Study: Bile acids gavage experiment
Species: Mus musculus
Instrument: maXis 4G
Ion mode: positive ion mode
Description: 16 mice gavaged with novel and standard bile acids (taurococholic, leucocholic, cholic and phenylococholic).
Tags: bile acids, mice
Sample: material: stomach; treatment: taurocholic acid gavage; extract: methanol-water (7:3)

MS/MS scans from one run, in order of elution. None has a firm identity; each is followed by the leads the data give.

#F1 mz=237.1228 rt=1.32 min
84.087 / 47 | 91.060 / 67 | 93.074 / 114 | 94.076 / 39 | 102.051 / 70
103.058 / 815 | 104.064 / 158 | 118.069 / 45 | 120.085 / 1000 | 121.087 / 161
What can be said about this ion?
C12H17N2O3+; most likely C12H16N2O3 as [M+H]+. No structure assigned. Some main peaks are unassigned, so the spectrum may be mixed.

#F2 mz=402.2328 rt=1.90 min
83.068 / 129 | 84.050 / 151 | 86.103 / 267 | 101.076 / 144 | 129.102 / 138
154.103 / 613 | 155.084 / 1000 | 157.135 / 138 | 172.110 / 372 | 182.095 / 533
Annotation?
By mass alone: 157.135 C8H17N2O+. No formula scored well. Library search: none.

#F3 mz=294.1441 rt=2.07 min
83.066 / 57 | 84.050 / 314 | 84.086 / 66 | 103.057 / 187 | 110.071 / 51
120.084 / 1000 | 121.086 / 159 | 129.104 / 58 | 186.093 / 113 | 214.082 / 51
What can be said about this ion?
Best ion formula, uncertain: C14H20N3O4+. A better scan would help confirm this. Some main peaks are unassigned, so the spectrum may be mixed.

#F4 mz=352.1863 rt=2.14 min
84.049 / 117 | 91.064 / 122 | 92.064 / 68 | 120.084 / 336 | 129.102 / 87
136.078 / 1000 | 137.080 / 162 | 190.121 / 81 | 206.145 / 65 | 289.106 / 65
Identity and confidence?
Best ion formula, uncertain: C17H26N3O5+. A better scan would help confirm this. Some main peaks are unassigned, so the spectrum may be mixed.

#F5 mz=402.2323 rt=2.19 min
84.049 / 108 | 86.102 / 230 | 131.121 / 147 | 144.069 / 1000 [C9H8N2+•] | 161.096 / 201 [C11H13O+]
208.097 / 194 [C11H14NO3+ (loss of C6H18N4O3)] | 254.111 / 98 [C6H16N5O6+ (loss of C11H16)] | 255.098 / 172 [C11H15N2O5+ (loss of C6H17N3O)] | 271.142 / 239 | 272.131 / 91
Annotation?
C17H32N5O6+; most likely C17H31N5O6 as [M+H]+. No structure assigned. Likely class: Polypeptides.
Ranked candidates for C17H31N5O6 [M+H]+: CCC(C)C(N)C(=O)NC(CCC(N)=O)C(=O)NC(CCC(N)=O)C(=O)OC (in silico): 0.08; COC(=O)C(CCC(N)=O)NC(=O)C(CCC(N)=O)NC(=O)C(N)CC(C)C (in silico): 0.07; not listed: 0.85

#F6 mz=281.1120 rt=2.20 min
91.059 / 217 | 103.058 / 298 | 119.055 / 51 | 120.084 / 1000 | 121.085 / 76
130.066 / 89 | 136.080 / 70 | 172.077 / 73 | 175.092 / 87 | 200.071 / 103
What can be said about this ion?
Composition C13H17N2O5+; not identified further. A better scan would help confirm this. Some main peaks are unassigned, so the spectrum may be mixed.

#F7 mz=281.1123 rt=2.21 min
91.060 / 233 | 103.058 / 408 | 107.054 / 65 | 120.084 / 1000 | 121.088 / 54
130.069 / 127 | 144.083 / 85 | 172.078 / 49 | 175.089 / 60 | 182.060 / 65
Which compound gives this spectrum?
Composition C13H17N2O5+; not identified further. A better scan would help confirm this. Some main peaks are unassigned, so the spectrum may be mixed.

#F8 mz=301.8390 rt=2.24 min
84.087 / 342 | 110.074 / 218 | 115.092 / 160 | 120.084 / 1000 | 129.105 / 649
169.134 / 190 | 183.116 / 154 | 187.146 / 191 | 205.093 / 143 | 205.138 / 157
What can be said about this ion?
No formula scored well. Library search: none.

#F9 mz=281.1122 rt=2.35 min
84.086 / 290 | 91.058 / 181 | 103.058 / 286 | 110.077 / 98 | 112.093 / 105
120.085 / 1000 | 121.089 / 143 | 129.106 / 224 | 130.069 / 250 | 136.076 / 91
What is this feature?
Composition C13H17N2O5+; not identified further. Some main peaks are unassigned, so the spectrum may be mixed.

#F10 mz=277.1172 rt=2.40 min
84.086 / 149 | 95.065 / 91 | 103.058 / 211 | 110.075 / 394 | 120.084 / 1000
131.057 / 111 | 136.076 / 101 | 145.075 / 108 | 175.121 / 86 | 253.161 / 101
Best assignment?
Best ion formula, uncertain: C14H17N2O4+. Some main peaks are unassigned, so the spectrum may be mixed.

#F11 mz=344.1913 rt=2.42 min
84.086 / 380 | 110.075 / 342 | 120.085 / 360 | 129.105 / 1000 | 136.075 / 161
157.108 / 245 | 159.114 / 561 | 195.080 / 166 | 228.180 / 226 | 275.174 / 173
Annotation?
By mass alone: 157.108 C6H13N4O+. No formula scored well. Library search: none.

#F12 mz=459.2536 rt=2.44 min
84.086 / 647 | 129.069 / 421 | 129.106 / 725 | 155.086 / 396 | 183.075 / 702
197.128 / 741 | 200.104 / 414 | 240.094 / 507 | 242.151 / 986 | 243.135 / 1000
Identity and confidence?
By mass alone: 155.086 C12H11+. No formula scored well. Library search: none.

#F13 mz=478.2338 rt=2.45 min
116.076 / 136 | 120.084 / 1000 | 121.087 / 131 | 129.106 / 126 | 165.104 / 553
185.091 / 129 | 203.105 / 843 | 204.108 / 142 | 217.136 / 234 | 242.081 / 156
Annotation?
No formula scored well. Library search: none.

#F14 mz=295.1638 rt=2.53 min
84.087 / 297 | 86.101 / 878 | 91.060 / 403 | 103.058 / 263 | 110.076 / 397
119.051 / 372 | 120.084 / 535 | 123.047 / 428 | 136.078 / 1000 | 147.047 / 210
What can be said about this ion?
C15H23N2O4+; most likely C15H22N2O4 as [M+H]+. No structure assigned. Some main peaks are unassigned, so the spectrum may be mixed.

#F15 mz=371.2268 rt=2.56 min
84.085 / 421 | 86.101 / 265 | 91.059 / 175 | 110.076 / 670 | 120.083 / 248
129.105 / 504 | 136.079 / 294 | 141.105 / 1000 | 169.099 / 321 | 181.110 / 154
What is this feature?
Best ion formula, uncertain: C17H31N4O5+. A better scan would help confirm this. Some main peaks are unassigned, so the spectrum may be mixed.
